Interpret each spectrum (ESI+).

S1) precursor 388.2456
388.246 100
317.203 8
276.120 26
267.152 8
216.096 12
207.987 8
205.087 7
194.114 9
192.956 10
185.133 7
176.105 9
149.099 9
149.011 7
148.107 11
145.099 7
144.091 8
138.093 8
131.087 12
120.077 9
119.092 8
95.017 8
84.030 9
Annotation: Low-mass fragments fit 148.107 C5H14N3O2+. Formula: undetermined. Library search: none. Observed at 3.7 min.

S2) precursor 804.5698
607.555 10
606.551 7
605.553 37 C39H73O4+
604.538 8
603.534 34 C39H71O4+
341.306 10 C21H41O3+
185.076 7
184.072 100 C5H15NO4P+
179.177 6
136.118 5
124.998 17
121.100 9
109.100 9
107.085 7 C8H11+
102.054 39 C4H8NO2+
98.984 8 H4O4P+
95.086 28 C7H11+
87.042 5
86.095 21 C5H12N+
83.085 22 C6H11+
81.070 21 C6H9+
79.055 6 C6H7+
Annotation: Best ion formula, uncertain: C43H83NO10P+. Observed at 6.3 min.
Structure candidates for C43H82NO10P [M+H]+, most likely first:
0.15 CCCCCCCCC=CCCCCCCCC(=O)OC(COC(=O)CCCCCCCCCCCCCCCCC)COP(=O)(O)OCCNCC(=O)O
0.85 something else

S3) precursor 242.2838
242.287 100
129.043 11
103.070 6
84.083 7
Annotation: Best ion formula, uncertain: C16H36N+. A better scan would help confirm this. Observed at 5.5 min.

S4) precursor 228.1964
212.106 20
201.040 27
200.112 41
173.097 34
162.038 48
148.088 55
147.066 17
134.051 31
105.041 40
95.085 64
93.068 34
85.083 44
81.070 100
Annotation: Composition C13H26NO2+; not identified further. Observed at 7.2 min.

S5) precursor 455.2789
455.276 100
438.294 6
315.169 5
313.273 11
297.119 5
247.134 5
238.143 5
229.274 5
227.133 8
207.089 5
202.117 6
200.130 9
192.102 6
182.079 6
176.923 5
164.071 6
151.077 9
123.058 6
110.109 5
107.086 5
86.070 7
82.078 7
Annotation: Low-mass fragments fit 107.086 C8H11+, 86.070 C3H8N3+. Formula: undetermined. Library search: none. Observed at 3.3 min.

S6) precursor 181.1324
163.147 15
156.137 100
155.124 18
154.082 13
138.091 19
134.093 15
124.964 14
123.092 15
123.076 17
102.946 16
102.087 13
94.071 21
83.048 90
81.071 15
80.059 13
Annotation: Low-mass fragments fit 123.092 C7H11N2+. Formula: undetermined. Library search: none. Observed at 2.5 min.

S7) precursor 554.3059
490.779 11
414.296 15
413.294 79 C23H41O6+
313.277 12
199.076 11 C13H11O2+
184.072 15 C5H15NO4P+
141.067 10 C4H14O3P+
130.102 12
129.099 35
124.998 11
123.042 19
121.100 11 C9H13+
120.081 10 C8H10N+
112.089 11
110.067 16
109.102 12 C8H13+
101.022 58 C4H5O3+
98.983 34 H4O4P+
95.086 29 C7H11+
93.068 16
86.096 100 C5H12N+
84.081 20 C5H10N+
Annotation: Composition C25H49NO10P+; not identified further. A better scan would help confirm this. Observed at 3.0 min.

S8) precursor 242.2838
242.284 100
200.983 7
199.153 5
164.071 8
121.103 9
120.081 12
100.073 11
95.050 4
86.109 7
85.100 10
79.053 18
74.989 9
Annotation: Best ion formula, uncertain: C16H36N+. Observed at 3.1 min.

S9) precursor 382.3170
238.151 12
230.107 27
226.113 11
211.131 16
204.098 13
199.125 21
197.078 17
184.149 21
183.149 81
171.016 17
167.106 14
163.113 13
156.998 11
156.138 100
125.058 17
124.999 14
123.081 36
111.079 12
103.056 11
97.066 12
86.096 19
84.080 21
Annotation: Low-mass fragments fit 86.096 C5H12N+, 84.080 C5H10N+. Commonly read as 86.096 (leucine or isoleucine immonium), 84.080 (lysine or pipecolate immonium), though other structures fit. Formula: undetermined. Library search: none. Observed at 2.5 min.

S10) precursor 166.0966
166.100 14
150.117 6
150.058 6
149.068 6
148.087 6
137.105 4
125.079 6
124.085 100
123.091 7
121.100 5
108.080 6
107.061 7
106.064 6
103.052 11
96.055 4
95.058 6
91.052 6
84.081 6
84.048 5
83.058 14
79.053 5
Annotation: Composition C8H12N3O+; not identified further. A better scan would help confirm this. Much of the strong signal is not assigned to this ion. Observed at 7.6 min.

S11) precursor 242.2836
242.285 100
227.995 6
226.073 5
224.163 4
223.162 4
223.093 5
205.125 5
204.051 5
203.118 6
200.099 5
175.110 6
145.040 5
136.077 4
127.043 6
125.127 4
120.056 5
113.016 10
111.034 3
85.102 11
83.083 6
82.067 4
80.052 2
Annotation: Best ion formula, uncertain: C16H36N+. Observed at 8.4 min.

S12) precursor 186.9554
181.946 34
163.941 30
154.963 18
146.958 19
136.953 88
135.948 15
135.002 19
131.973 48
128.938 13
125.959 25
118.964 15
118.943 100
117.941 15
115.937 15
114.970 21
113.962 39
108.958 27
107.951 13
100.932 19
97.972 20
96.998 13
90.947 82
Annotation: Likely inorganic or metal-containing ion. Observed at 10.3 min.

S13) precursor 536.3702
397.357 9
396.355 40
395.353 100 C25H47O3+
365.364 7
364.363 16
184.074 12 C5H15NO4P+
169.046 7
149.133 9 C11H17+
135.116 11 C10H15+
125.094 12
121.098 8
120.082 10 C8H10N+
107.084 9
106.070 7
97.100 10 C7H13+
95.085 26 C7H11+
94.072 8
86.096 13 C5H12N+
85.100 7 C6H13+
83.084 20 C6H11+
81.069 18 C6H9+
79.052 12
Annotation: Composition C27H55NO7P+; not identified further. Class: Glycerophospholipids. A better scan would help confirm this. Observed at 3.5 min.

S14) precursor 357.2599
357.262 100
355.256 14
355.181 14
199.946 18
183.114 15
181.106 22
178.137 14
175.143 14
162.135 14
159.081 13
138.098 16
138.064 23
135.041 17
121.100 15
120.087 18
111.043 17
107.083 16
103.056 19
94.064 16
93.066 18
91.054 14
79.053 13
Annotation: Best ion formula, uncertain: C20H37O5+. Another ion of the same compound would help confirm this. Much of the strong signal is not assigned to this ion. Observed at 3.1 min.

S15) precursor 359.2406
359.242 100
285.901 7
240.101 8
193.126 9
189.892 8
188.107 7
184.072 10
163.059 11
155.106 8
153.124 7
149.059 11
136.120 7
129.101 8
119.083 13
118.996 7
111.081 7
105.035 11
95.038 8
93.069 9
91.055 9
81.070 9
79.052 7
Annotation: Low-mass fragments fit 81.070 C6H9+. Formula: undetermined. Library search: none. Observed at 2.9 min.

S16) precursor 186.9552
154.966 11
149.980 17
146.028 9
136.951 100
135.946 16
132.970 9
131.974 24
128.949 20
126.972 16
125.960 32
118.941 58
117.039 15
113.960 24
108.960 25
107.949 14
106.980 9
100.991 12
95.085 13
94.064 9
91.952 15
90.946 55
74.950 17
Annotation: Likely inorganic or metal-containing ion. A better scan would help confirm this. Observed at 1.0 min.

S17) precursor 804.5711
804.580 8 C43H83NO10P+ (precursor)
661.609 9
607.563 10
606.555 27
605.551 100 C39H73O4+
604.533 8
603.529 16
366.316 9
341.305 13 C21H41O3+
339.285 10
265.250 11 C18H33O+
184.073 74 C5H15NO4P+
124.998 17
121.101 16 C9H13+
109.099 15
107.084 22 C8H11+
102.055 76 C4H8NO2+
95.084 19
87.042 17
86.095 19
85.101 10 C6H13+
81.069 34 C6H9+
Annotation: Ion C43H83NO10P+, likely [M+H]+ of C43H82NO10P; structure open. Observed at 6.9 min.
Structure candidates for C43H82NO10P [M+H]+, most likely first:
0.30 CCCCCCCCC=CCCCCCCCC(=O)OC(COC(=O)CCCCCCCCCCCCCCCCC)COP(=O)(O)OCCNCC(=O)O
0.12 PT(18:0/18:1(9Z)), CCCCCCCCC=CCCCCCCCC(=O)OC(COC(=O)CCCCCCCCCCCCCCCCC)COP(=O)(O)OC(C)C(N)C(=O)O
0.04 CCCCCCCCC=CCCCCCCCC(=O)OC(COC(=O)CCCCCCCCCCCCCCCCC)COP(=O)(O)OCC(NC)C(=O)O
0.54 something else

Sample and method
Mass spectrometer: maXis
Sample: run type: blank
Title: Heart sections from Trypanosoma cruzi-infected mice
